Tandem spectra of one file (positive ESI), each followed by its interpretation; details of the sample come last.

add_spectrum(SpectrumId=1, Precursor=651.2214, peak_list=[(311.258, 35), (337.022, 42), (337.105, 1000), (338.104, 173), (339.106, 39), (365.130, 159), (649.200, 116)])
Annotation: Ion formula probably C36H36NaO10+. Confidence 0.57. RT = 6.9 min

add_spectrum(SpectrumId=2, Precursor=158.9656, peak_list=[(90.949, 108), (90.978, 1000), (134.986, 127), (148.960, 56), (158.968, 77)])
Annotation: Likely inorganic or metal-containing ion. A better scan would help confirm this. Confidence 0.54. RT = 9.9 min

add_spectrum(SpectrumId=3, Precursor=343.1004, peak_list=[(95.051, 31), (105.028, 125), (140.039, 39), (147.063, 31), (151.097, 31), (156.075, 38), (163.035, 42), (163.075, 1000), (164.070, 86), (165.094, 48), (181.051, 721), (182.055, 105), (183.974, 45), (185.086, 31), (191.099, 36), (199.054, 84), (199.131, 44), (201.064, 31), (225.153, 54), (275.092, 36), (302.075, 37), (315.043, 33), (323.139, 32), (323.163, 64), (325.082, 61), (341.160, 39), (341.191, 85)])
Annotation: Likely formula C15H20O10 ([M+H-H2O]+, ion C15H19O9+). A better scan would help confirm this. Confidence 0.86. RT = 2.7 min.
Possible structures for C15H20O10 [M+H-H2O]+ (probability): COc1cc(C(=O)OCC2OC(O)C(O)C(O)C2O)cc(OC)c1O (42%); Benzoic acid + 1O, 2MeO, O-Hex, COc1cc(C(=O)OC2OC(CO)C(O)C(O)C2O)cc(OC)c1O (8%); COc1cc(C(=O)OC2C(O)OC(CO)C(O)C2O)cc(OC)c1O (4%); COc1cc(C(=O)OCC(O)C(O)C(O)C(O)C=O)cc(OC)c1O (in silico) (3%); not listed (43%)
Annotated peaks: 181.051 = C9H9O4+; 163.075 = C10H11O2+

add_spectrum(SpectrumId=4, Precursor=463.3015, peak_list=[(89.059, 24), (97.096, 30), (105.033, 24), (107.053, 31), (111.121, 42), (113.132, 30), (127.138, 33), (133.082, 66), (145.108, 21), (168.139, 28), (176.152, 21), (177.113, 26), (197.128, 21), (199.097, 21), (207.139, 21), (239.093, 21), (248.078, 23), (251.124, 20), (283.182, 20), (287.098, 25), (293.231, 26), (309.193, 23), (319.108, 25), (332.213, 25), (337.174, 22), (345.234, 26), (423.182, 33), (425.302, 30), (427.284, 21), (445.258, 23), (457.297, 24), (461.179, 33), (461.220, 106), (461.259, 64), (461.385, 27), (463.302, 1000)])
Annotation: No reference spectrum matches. No formula scored well. Losses from the precursor: 2 H2O to 427.284. Fragments with one fitting formula: 113.132 C8H17+, 89.059 C4H9O2+. Often a marker: 89.059 (polyethylene glycol unit); isomers are possible. RT = 6.5 min

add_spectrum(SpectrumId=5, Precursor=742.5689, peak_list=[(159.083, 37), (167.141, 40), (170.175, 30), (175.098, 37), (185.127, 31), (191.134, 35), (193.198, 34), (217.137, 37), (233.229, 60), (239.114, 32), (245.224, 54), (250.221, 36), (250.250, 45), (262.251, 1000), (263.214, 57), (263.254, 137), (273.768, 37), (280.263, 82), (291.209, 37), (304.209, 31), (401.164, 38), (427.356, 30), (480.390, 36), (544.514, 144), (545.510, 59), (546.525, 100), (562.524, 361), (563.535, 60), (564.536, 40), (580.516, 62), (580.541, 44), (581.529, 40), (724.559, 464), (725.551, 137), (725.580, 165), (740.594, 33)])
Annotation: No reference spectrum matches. No formula scored well. Losses from the precursor: NH3 to 725.551, H2O to 724.559. RT = 8.9 min

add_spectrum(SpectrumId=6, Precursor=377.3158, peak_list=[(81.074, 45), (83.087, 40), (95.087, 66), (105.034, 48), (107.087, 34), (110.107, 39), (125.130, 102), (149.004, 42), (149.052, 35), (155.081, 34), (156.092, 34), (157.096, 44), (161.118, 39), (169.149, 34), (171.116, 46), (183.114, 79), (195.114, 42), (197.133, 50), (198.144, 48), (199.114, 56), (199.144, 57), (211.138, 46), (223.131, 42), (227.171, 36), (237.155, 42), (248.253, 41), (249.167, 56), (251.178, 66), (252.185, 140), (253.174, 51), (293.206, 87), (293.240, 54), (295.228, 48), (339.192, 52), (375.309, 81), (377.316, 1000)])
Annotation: Ion formula probably C28H41+. A better scan would help confirm this. RT = 8.9 min

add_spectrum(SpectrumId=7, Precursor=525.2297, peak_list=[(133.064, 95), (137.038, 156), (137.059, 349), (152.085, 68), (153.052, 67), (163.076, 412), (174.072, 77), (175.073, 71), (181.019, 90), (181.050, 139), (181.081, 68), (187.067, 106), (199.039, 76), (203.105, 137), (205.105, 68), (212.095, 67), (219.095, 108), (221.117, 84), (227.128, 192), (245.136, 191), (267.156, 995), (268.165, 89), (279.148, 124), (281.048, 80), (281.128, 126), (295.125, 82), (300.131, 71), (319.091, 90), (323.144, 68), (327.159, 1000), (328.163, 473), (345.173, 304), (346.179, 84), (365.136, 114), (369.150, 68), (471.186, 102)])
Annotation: Ion formula probably C26H37O11+. Confidence 0.51. RT = 3.0 min.
Possible structures for C26H36O11 [M+H]+ (probability): Secoisolariciresinol monoglucoside, COc1cc(CC(CO)C(COC2OC(CO)C(O)C(O)C2O)Cc2ccc(O)c(OC)c2)ccc1O (18%); COc1cc(CC(CO)C(CO)Cc2ccc(OC3OC(CO)C(O)C(O)C3O)c(OC)c2)ccc1O (6%); not listed (76%)
Annotated peaks: 471.186 = C22H31O11+ (loss of C4H6); 327.159 = C20H23O4+; 281.048 = C9H13O10+; 267.156 = C15H23O4+; 245.136 = C12H21O5+; 227.128 = C12H19O4+; 221.117 = C13H17O3+; 205.105 = C9H17O5+; 203.105 = C13H15O2+; 199.039 = C12H7O3+; 181.050 = C9H9O4+; 175.073 = C11H11O2+; 163.076 = C10H11O2+; 137.059 = C8H9O2+; 133.064 = C9H9O+

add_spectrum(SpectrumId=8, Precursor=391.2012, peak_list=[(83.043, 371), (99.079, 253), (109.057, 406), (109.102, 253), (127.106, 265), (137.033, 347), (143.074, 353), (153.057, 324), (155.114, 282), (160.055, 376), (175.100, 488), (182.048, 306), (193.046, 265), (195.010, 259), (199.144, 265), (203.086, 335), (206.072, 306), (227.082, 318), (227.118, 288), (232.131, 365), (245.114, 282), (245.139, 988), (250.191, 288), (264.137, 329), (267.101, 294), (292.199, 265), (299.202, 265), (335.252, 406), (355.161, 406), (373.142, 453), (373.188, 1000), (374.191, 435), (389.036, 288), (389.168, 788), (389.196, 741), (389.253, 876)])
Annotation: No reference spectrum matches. No formula scored well. Fragments with one fitting formula: 109.102 C8H13+. RT = 3.6 min

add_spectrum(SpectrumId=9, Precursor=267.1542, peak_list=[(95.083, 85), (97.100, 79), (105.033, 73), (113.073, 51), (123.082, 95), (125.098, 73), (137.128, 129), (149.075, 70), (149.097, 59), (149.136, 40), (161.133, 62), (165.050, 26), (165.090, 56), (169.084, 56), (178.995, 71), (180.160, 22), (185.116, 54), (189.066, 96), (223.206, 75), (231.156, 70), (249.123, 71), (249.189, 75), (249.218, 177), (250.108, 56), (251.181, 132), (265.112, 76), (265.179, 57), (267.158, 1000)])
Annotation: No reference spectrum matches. No formula scored well. Fragments with one fitting formula: 113.073 C5H9N2O+, 97.100 C7H13+. RT = 5.7 min

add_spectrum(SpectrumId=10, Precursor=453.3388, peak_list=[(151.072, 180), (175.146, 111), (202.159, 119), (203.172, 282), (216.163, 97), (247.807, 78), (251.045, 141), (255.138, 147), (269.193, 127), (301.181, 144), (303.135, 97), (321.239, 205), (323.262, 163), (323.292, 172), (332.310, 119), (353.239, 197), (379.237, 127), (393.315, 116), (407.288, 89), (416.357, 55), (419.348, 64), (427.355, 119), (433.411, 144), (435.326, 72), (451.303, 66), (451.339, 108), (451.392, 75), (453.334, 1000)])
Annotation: Ion formula probably C30H45O3+. May be an in-source fragment. RT = 8.0 min

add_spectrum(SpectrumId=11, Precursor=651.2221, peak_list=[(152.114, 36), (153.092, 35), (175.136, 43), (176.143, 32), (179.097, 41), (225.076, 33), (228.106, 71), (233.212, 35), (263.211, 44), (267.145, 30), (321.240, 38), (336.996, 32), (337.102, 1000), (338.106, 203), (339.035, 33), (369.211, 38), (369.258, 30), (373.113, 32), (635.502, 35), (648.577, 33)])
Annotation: Ion formula probably C36H36NaO10+. A better scan would help confirm this. Confidence 0.74. RT = 9.3 min

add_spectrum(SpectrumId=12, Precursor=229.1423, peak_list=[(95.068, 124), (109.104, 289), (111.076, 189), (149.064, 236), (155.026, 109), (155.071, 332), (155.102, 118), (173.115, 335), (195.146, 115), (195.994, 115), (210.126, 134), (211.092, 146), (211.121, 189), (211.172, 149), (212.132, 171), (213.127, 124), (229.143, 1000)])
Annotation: Ion formula probably C12H21O4+. Another ion of the same compound would help confirm this. Some main peaks are unassigned, so the spectrum may be mixed. RT = 4.9 min

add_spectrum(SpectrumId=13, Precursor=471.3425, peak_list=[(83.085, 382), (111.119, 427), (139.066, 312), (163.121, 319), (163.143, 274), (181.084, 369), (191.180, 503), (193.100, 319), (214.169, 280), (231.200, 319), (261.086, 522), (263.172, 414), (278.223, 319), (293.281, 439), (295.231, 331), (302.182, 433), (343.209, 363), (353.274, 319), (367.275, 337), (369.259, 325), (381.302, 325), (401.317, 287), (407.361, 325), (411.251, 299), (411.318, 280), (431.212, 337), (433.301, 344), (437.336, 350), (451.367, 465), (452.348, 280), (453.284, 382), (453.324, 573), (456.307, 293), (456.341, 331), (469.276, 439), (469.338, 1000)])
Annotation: Ion formula probably C30H47O4+. A better scan would help confirm this. RT = 7.7 min

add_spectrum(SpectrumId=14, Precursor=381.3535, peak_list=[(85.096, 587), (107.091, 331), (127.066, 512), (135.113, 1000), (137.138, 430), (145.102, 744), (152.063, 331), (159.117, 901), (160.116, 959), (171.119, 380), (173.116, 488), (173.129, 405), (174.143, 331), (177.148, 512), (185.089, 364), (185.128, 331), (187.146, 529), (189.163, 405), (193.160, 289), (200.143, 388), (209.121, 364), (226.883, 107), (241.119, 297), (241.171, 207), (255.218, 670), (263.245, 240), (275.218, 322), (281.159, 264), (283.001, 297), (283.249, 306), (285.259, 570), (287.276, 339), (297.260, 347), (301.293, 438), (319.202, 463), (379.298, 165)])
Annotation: Ion formula probably C28H45+. A better scan would help confirm this. RT = 8.1 min

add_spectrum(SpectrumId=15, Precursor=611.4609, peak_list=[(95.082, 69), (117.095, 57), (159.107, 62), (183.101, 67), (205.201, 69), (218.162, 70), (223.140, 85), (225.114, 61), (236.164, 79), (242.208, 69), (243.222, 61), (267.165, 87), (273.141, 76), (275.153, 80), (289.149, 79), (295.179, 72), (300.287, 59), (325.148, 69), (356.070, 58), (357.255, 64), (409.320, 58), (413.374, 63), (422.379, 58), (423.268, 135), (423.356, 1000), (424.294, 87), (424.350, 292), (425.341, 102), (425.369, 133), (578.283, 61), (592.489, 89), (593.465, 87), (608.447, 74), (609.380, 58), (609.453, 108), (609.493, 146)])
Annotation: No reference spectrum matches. Tentative formulas, best first: C34H63N2O7+ 0.18. RT = 8.8 min

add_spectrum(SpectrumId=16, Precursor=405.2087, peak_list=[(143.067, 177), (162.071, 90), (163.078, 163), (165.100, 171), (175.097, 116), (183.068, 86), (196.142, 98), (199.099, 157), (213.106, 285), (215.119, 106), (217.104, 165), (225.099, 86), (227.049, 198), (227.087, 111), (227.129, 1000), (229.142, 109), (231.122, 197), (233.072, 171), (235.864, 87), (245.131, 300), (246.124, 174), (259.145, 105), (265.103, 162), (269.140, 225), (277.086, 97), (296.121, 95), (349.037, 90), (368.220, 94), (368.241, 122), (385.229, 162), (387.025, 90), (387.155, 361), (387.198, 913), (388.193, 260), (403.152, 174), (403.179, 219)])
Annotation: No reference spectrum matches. No formula scored well. Losses from the precursor: H2O to 387.198. RT = 3.9 min

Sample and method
Source given for the study: environmental samples
Instrument: maXis
Study design: Soil swabs were collected near human cadavers placed outdoors at three facilities across four seasons to follow metabolite changes during decomposition. Blank swabs and solvent blanks were included.
Sample: setting: temperate forest facility; method: reverse phase C18, positive ESI, maXis II; material: soil swab near human cadaver; treatment: cadaver decomposition
Project: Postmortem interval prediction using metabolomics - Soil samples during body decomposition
